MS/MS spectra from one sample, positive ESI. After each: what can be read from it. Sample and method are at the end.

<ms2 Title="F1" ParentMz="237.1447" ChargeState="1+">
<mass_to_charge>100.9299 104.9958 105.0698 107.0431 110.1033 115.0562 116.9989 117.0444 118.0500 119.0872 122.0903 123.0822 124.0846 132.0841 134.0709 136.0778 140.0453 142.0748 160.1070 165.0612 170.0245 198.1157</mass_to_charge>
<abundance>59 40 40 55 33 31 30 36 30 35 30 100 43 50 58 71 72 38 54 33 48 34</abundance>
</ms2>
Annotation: Small ions: 160.1070 C6H14N3O2+, 118.0500 C4H8NO3+. Retention 10.3 min.

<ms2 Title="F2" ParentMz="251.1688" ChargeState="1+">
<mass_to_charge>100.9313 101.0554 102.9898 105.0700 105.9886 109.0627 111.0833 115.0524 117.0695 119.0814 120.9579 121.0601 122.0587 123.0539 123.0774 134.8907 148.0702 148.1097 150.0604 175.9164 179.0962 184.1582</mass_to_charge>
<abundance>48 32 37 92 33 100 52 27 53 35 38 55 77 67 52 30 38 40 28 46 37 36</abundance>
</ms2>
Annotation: No confident match or formula. Retention 10.3 min.

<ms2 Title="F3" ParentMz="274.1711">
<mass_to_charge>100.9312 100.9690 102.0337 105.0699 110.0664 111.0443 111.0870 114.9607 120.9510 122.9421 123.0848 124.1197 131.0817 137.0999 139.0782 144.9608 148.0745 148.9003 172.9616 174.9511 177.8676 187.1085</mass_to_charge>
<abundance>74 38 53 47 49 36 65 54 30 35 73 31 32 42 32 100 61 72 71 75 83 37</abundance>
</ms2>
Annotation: Unknown. Retention 10.2 min.

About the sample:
Listed for the study as a whole: rat, mouse
Instrument: 6530 QTOF/MS
Preparation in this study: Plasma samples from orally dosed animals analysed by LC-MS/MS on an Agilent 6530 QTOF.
Time: 4 h
Material: plasma
Title: sildenafil oral dosing in vivo data at rat, mouse
